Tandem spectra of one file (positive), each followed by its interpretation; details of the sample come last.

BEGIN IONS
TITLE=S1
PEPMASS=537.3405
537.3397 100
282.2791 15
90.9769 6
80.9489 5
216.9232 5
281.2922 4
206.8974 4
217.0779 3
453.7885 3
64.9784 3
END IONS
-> Ion formula probably C28H50NaO8+. Another ion of the same compound would help confirm this. Retention time: 11.0 min.

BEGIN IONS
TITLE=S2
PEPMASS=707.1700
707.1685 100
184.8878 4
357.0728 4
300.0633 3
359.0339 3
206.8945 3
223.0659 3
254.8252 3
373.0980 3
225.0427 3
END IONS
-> Likely siloxane background ion. A better scan would help confirm this. Estimated probability 0.93. Retention time: 9.3 min.

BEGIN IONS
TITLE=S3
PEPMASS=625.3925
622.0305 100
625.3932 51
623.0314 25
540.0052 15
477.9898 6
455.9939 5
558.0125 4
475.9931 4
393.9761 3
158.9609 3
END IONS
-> Ion formula probably C32H58NaO10+. Another ion of the same compound would help confirm this. Some main peaks are unassigned, so the spectrum may be mixed. Retention time: 11.9 min.

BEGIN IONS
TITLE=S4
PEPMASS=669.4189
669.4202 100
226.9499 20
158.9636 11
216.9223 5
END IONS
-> Ion formula probably C34H62NaO11+. Another ion of the same compound would help confirm this. Retention time: 11.9 min.

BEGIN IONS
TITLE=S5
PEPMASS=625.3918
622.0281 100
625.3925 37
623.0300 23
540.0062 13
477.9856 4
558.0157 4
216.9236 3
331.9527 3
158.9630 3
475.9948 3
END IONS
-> Ion formula probably C32H58NaO10+. Another ion of the same compound would help confirm this. Some main peaks are unassigned, so the spectrum may be mixed. Retention time: 11.4 min.

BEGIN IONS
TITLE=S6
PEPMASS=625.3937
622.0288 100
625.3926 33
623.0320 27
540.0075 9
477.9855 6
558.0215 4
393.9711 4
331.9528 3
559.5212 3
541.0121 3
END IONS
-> Ion formula probably C34H57O10+. The call may need more than this one scan. Some main peaks are unassigned, so the spectrum may be mixed. Retention time: 11.3 min.

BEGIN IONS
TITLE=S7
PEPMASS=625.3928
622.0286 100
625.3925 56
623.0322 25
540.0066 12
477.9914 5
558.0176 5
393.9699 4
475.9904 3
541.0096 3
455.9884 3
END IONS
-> Composition C32H58NaO10+; not identified further. Another ion of the same compound would help confirm this. Some main peaks are unassigned, so the spectrum may be mixed. Retention time: 6.8 min.

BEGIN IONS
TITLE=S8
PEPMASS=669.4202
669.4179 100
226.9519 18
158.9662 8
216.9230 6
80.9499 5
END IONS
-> Ion formula probably C34H62NaO11+. Another ion of the same compound would help confirm this. Retention time: 11.4 min.

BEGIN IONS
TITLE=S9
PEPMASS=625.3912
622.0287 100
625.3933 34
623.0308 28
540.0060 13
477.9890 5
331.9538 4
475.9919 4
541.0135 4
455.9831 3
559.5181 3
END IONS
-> Ion formula probably C32H58NaO10+. Another ion of the same compound would help confirm this. Some main peaks are unassigned, so the spectrum may be mixed. Retention time: 11.4 min.

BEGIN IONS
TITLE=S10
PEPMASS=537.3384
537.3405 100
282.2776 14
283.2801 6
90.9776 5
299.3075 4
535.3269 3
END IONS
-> Ion formula probably C28H50NaO8+. Another ion of the same compound would help confirm this. Retention time: 11.8 min.

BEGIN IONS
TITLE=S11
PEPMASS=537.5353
282.2788 100 C18H36NO+
283.2826 19
299.3046 19 C18H39N2O+
281.2955 18 C18H37N2+
300.3097 5
537.5322 4 C34H69N2O2+ (precursor)
END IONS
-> Tentatively N-[2-(hexadecanoylamino)ethyl]hexadecanamide, CCCCCCCCCCCCCCCC(=O)NCCNC(=O)CCCCCCCCCCCCCCC or a related isomer (C34H68N2O2, [M+H]+). Class: Fatty Acyls. Estimated probability 0.68. Retention time: 11.3 min.
Structure candidates for C34H68N2O2 [M+H]+, most likely first: N-[2-(hexadecanoylamino)ethyl]hexadecanamide, CCCCCCCCCCCCCCCC(=O)NCCNC(=O)CCCCCCCCCCCCCCC, p=68%; none of these, p=32%

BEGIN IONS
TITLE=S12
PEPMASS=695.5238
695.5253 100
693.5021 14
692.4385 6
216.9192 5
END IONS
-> Ion formula probably C42H72NaO6+. A better scan would help confirm this. Retention time: 9.4 min.

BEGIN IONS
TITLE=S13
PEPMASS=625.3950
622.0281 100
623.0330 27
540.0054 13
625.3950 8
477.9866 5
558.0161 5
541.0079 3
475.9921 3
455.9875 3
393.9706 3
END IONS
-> Ion formula probably C32H58NaO10+. Another ion of the same compound would help confirm this. Some main peaks are unassigned, so the spectrum may be mixed. Retention time: 10.3 min.

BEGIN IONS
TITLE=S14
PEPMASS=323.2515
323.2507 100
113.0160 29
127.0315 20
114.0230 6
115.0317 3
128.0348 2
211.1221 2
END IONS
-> Tentative formulas, best first: C19H35N2S+ (68% of fragment height). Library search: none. Retention time: 6.9 min.

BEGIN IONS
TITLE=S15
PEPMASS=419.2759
419.2752 100 C23H40NaO5+ (precursor)
137.0596 34 C8H9O2+
339.2207 14
358.2331 5
293.1391 5
417.2340 5
191.1090 4
END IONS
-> Ion C23H40NaO5+, likely [M+Na]+ of C23H40O5; structure open. Another ion of the same compound would help confirm this. Estimated probability 0.89. Retention time: 7.1 min.

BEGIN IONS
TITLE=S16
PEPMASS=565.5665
310.3099 100 C20H40NO+
282.2795 98 C18H36NO+
327.3362 27 C20H43N2O+
299.3063 24 C18H39N2O+
311.3141 23
281.2933 17 C18H37N2+
283.2795 16
309.3273 11 C20H41N2+
565.5671 8 C36H73N2O2+ (precursor)
300.3057 6
END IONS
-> Likely N-[2-(hexadecanoylamino)ethyl]octadecanamide, CCCCCCCCCCCCCCCCCC(=O)NCCNC(=O)CCCCCCCCCCCCCCC or a close isomer (C36H72N2O2, [M+H]+). Class: Fatty Acyls. Estimated probability 0.73. Retention time: 9.4 min.
Structure candidates for C36H72N2O2 [M+H]+, most likely first: N-[2-(hexadecanoylamino)ethyl]octadecanamide, CCCCCCCCCCCCCCCCCC(=O)NCCNC(=O)CCCCCCCCCCCCCCC, p=73%; none of these, p=27%

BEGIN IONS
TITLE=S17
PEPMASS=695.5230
695.5208 100 C42H72NaO6+ (precursor)
321.2393 14 C18H34NaO3+
322.2417 6
625.4297 4
397.2719 3
80.9467 3
357.2802 3 C24H37O2+
323.2574 2 C20H35O3+
END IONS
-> Tentatively CCCCCCCCC=CCCCCCCCC(=O)OC1CCC2(C)C(C1)CC(O)C1C2CC(O)C2(C)C(C(C)CCC(=O)O)CCC12 or a related isomer (C42H72O6, [M+Na]+). Another ion of the same compound would help confirm this. Estimated probability 0.52. Retention time: 9.7 min.

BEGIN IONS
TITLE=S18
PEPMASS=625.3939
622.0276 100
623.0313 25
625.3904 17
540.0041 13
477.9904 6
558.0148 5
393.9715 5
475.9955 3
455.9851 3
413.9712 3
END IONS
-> Composition C32H58NaO10+; not identified further. Another ion of the same compound would help confirm this. Some main peaks are unassigned, so the spectrum may be mixed. Retention time: 10.8 min.

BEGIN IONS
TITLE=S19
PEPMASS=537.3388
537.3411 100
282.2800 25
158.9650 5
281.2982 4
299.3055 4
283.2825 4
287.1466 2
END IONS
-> Ion formula probably C28H50NaO8+. Another ion of the same compound would help confirm this. Retention time: 11.7 min.

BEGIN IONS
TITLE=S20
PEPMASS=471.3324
121.0645 100 C8H9O+
233.1894 56 C16H25O+
277.2148 37 C18H29O2+
89.0600 25
234.1925 23
165.0918 22
209.1175 21 C12H17O3+
133.0853 21
149.0939 16
359.2112 15
END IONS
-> Tentatively CC(C)(C)CC(C)(C)c1ccc(OCCOCCOCCOCCOCCOCCO)cc1 (C26H46O7, [M+H]+). Class: Benzene and substituted derivatives. Estimated probability 0.63. Retention time: 6.7 min.
Structure candidates for C26H46O7 [M+H]+, most likely first: CC(C)(C)CC(C)(C)c1ccc(OCCOCCOCCOCCOCCOCCO)cc1, p=63%; none of these, p=37%

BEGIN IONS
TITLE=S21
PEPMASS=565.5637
282.2798 100 C18H36NO+
310.3109 93 C20H40NO+
311.3125 33
283.2827 28
299.3042 23 C18H39N2O+
327.3369 21 C20H43N2O+
309.3248 15 C20H41N2+
281.2931 14 C18H37N2+
184.8878 12
310.2697 9
END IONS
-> Likely N-[2-(hexadecanoylamino)ethyl]octadecanamide, CCCCCCCCCCCCCCCCCC(=O)NCCNC(=O)CCCCCCCCCCCCCCC or a close isomer (C36H72N2O2, [M+H]+). Class: Fatty Acyls. Estimated probability 0.73. Retention time: 9.3 min.
Structure candidates for C36H72N2O2 [M+H]+, most likely first: N-[2-(hexadecanoylamino)ethyl]octadecanamide, CCCCCCCCCCCCCCCCCC(=O)NCCNC(=O)CCCCCCCCCCCCCCC, p=73%; none of these, p=27%

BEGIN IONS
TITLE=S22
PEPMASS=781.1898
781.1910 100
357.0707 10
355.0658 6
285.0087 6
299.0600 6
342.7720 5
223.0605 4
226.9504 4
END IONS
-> Likely siloxane background ion. Estimated probability 0.95. Retention time: 9.8 min.

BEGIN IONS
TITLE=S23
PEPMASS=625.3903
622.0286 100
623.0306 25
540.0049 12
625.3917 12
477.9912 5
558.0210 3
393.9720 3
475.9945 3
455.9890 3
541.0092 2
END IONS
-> Ion formula probably C32H58NaO10+. Another ion of the same compound would help confirm this. Some main peaks are unassigned, so the spectrum may be mixed. Retention time: 10.6 min.

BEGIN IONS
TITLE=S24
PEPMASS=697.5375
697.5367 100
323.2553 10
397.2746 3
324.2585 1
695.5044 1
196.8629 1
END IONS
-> Ion C42H74NaO6+, likely [M+Na]+ of C42H74O6; structure open. Class: Steroids and steroid derivatives. A better scan would help confirm this. Estimated probability 0.75. Retention time: 9.6 min.
Structure candidates for C42H74O6 [M+Na]+, most likely first: CCCCCCC(O)CCCCCCCCCCC(=O)OC1CCC2(C)C(CCC3C2CC(O)C2(C)C(C(C)CCC(=O)O)CCC32)C1 (in silico), p=10%; CCCCCCC(O)CCCCCCCCCCC(=O)OC1CCC2(C)C(C1)CC(O)C1C2CCC2(C)C(C(C)CCC(=O)O)CCC12 (in silico), p=3%; none of these, p=87%

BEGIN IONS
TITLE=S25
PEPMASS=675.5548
357.2781 100 C24H37O2+
358.2820 23
339.2678 17 C24H35O+
299.2575 15 C18H35O3+
321.2571 8 C24H33+
311.2728 8 C23H35+
247.1655 8
265.2544 7
281.2464 6 C18H33O2+
229.1950 6 C17H25+
END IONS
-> Ion C42H75O6+, likely [M+H]+ of C42H74O6; structure open. Class: Steroids and steroid derivatives. Estimated probability 0.86. Retention time: 9.7 min.
Structure candidates for C42H74O6 [M+H]+, most likely first: CCCCCCC(O)CCCCCCCCCCC(=O)OC1CCC2(C)C(CCC3C2CC(O)C2(C)C(C(C)CCC(=O)O)CCC32)C1 (in silico), p=8%; CCCCCCC(O)CCCCCCCCCCC(=O)OC1CCC2(C)C(C1)CC(O)C1C2CCC2(C)C(C(C)CCC(=O)O)CCC12 (in silico), p=6%; none of these, p=86%

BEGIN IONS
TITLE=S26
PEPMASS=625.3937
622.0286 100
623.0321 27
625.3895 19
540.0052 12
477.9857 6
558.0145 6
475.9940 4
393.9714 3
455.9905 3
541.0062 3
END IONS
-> Composition C32H58NaO10+; not identified further. Another ion of the same compound would help confirm this. Some main peaks are unassigned, so the spectrum may be mixed. Retention time: 10.7 min.

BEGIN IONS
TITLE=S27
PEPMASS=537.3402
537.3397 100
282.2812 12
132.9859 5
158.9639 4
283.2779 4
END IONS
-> Ion formula probably C28H50NaO8+. Another ion of the same compound would help confirm this. Retention time: 11.1 min.

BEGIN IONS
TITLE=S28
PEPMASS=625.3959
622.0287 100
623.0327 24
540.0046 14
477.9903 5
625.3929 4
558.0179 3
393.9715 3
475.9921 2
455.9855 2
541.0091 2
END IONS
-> Ion formula probably C34H57O10+. The call may need more than this one scan. Some main peaks are unassigned, so the spectrum may be mixed. Retention time: 10.0 min.

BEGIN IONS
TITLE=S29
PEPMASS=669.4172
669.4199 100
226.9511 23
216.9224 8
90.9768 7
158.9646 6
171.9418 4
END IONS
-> Ion formula probably C34H62NaO11+. Another ion of the same compound would help confirm this. Retention time: 11.7 min.

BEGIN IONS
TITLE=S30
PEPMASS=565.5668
282.2792 100 C18H36NO+
310.3101 96 C20H40NO+
299.3064 24 C18H39N2O+
311.3140 23
283.2823 20
309.3274 19 C20H41N2+
281.2955 16 C18H37N2+
327.3368 16 C20H43N2O+
565.5651 11 C36H73N2O2+ (precursor)
300.3087 6
END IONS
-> Likely N-[2-(hexadecanoylamino)ethyl]octadecanamide, CCCCCCCCCCCCCCCCCC(=O)NCCNC(=O)CCCCCCCCCCCCCCC or a close isomer (C36H72N2O2, [M+H]+). Class: Fatty Acyls. Estimated probability 0.73. Retention time: 9.4 min.
Structure candidates for C36H72N2O2 [M+H]+, most likely first: N-[2-(hexadecanoylamino)ethyl]octadecanamide, CCCCCCCCCCCCCCCCCC(=O)NCCNC(=O)CCCCCCCCCCCCCCC, p=73%; none of these, p=27%

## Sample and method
Organism: Homo sapiens
Mass spectrometer: maXis
Preparation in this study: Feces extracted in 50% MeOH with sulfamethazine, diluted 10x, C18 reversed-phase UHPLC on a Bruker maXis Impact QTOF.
Treatment: with buffer
Material: feces
Method: C18 RP-UHPLC, Bruker maXis Impact
Clinical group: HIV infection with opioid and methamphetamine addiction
Extract: 50% methanol
Study: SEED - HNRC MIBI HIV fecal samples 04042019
Keywords: CMI, SEED, HIV, fecal, Human
